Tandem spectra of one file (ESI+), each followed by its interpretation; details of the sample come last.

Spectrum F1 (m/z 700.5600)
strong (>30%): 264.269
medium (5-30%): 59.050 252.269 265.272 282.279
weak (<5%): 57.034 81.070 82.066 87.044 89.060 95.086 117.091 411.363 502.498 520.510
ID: Low-mass fragments fit 59.050 C3H7O+. Ranked ion formulas (unconfirmed): C40H79NO6P+ 0.24. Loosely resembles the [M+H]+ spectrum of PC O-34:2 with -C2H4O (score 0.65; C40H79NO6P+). Retention 6.2 min.

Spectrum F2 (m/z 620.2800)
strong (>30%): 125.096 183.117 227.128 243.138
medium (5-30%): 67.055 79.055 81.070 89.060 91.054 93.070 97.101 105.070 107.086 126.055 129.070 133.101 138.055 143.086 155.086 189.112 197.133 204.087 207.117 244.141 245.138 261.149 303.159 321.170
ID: Low-mass fragments fit 155.086 C12H11+, 143.086 C11H11+, 133.101 C10H13+, 107.086 C8H11+, 105.070 C8H9+, 97.101 C7H13+, 89.060 C4H9O2+, 81.070 C6H9+. Often a marker: 89.060 (polyethylene glycol unit); isomers are possible. Retention 3.5 min.

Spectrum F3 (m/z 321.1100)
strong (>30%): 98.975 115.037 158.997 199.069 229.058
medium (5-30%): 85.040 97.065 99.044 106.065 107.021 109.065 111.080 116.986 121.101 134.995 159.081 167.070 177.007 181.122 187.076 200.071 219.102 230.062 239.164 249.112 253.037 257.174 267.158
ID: Low-mass fragments fit 121.101 C9H13+, 106.065 C7H8N+, 85.040 C3H5N2O+. Retention 2.0 min.

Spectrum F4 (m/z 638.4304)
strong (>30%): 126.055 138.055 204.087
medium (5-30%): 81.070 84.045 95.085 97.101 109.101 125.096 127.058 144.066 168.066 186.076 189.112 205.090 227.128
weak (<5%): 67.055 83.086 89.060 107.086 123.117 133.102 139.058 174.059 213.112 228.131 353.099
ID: C35H60NO9+; most likely C35H59NO9 as [M+H]+. No structure assigned. Confidence 0.83. Retention 3.4 min.
Structure candidates for C35H59NO9 [M+H]+, most likely first: CC(=O)NC1C(OC2CC3CC(O)CCC3(C)C3CCC4(C)C(C(C)CCCC(C)C(=O)O)CCC4C23)OC(CO)C(O)C1O (in silico) 0.09 | CC(=O)NC1C(OC2CCC3(C)C(C2)CC(O)C2C3CCC3(C)C(C(C)CCCC(C)C(=O)O)CCC23)OC(CO)C(O)C1O (in silico) 0.03 | not listed 0.88

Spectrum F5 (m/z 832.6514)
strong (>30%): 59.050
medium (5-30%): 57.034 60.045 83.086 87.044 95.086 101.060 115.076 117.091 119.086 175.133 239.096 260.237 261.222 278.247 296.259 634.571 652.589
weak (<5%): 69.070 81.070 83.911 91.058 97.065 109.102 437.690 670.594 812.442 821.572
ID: Neutral losses: C6H12O6 to 652.589. Low-mass fragments fit 119.086 C9H11+, 115.076 C6H11O2+, 101.060 C5H9O2+, 95.086 C7H11+, 83.086 C6H11+, 60.045 C2H6NO+, 59.050 C3H7O+, 57.034 C3H5O+. Retention 6.3 min.

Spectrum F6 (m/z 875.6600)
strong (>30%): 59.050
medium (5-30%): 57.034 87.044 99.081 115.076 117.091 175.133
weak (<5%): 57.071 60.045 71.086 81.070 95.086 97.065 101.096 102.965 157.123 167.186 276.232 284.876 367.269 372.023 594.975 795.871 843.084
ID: Low-mass fragments fit 117.091 C6H13O2+, 115.076 C6H11O2+, 99.081 C6H11O+, 87.044 C4H7O2+, 59.050 C3H7O+, 57.034 C3H5O+. Retention 6.1 min.

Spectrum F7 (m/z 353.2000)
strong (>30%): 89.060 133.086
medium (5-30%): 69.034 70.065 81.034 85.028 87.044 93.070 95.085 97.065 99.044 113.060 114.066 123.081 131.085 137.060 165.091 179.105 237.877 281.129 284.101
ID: Low-mass fragments fit 133.086 C6H13O3+, 123.081 C8H11O+, 114.066 C4H8N3O+, 95.085 C7H11+, 93.070 C7H9+, 89.060 C4H9O2+, 70.065 C4H8N+, 69.034 C4H5O+. Often a marker: 133.086 (polyethylene glycol unit), 89.060 (polyethylene glycol unit); isomers are possible. Retention 1.8 min.

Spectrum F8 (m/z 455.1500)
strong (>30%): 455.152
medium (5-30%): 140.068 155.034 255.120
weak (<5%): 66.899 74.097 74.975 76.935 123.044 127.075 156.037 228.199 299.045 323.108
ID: Neutral losses: C5H8O4 to 323.108. Low-mass fragments fit 74.097 C4H12N+. Retention 1.6 min.

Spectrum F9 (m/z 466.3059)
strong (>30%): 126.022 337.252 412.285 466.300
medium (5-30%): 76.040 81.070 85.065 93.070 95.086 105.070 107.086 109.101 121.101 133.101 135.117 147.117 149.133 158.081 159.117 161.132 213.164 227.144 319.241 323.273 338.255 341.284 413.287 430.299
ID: Low-mass fragments fit 149.133 C11H17+, 135.117 C10H15+, 121.101 C9H13+, 109.101 C8H13+, 107.086 C8H11+, 95.086 C7H11+, 81.070 C6H9+, 76.040 C2H6NO2+. Ranked ion formulas (unconfirmed): C28H40N3O3+ 0.37. Retention 3.0 min.

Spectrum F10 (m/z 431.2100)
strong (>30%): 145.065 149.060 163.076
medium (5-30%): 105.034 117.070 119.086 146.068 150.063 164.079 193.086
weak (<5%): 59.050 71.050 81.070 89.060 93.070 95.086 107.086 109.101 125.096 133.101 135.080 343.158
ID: Low-mass fragments fit 119.086 C9H11+, 117.070 C9H9+. Retention 3.8 min.

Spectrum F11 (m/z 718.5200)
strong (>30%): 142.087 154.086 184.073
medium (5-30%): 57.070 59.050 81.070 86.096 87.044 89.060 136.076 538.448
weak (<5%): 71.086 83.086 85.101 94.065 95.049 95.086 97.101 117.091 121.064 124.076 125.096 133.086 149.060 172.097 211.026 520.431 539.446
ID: Low-mass fragments fit 142.087 C7H12NO2+, 89.060 C4H9O2+, 87.044 C4H7O2+, 86.096 C5H12N+, 81.070 C6H9+, 59.050 C3H7O+, 57.070 C4H9+. Retention 5.3 min.

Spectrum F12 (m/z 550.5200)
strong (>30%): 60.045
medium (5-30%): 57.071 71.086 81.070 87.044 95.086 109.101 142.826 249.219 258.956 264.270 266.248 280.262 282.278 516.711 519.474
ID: C35H68NO3+; most likely C35H69NO4 as [M+H-H2O]+. No structure assigned. Confidence 0.76. Retention 6.4 min.

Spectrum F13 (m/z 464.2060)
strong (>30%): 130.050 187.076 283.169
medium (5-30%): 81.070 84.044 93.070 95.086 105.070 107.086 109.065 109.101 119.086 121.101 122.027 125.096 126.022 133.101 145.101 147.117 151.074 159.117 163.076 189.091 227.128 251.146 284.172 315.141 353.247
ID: Low-mass fragments fit 159.117 C12H15+, 147.117 C11H15+, 130.050 C5H8NO3+, 121.101 C9H13+, 107.086 C8H11+, 95.086 C7H11+, 93.070 C7H9+, 81.070 C6H9+. Ranked ion formulas (unconfirmed): C19H34N3O8S+ 0.32. Retention 2.6 min.

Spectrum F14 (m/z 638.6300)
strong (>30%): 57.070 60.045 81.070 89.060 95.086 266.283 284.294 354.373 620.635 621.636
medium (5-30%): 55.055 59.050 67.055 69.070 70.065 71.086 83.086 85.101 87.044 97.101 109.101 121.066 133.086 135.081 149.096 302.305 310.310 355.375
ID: Low-mass fragments fit 109.101 C8H13+, 95.086 C7H11+, 89.060 C4H9O2+, 81.070 C6H9+, 71.086 C5H11+, 69.070 C5H9+, 60.045 C2H6NO+, 57.070 C4H9+. Often a marker: 89.060 (polyethylene glycol unit); isomers are possible. Retention 5.7 min.

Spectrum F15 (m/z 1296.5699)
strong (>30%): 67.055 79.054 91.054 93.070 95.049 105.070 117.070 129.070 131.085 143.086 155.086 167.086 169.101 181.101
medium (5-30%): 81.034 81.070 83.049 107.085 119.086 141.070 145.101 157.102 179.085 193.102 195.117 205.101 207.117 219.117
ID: Low-mass fragments fit 155.086 C12H11+, 131.085 C10H11+, 129.070 C10H9+, 117.070 C9H9+, 105.070 C8H9+, 95.049 C6H7O+, 91.054 C7H7+, 79.054 C6H7+. Often a marker: 91.054 (benzyl or tropylium); isomers are possible. Retention 4.8 min.

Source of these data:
Species: Homo sapiens
Instrument: Q Exactive
Study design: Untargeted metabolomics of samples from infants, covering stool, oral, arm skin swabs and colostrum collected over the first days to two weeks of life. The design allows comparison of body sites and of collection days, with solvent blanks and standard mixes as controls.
Material: feces
Time: day 2
Method: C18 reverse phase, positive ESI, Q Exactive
Extract: ethanol-water (9:1)
Tags: SEED, untargeted metabolomics, fecal
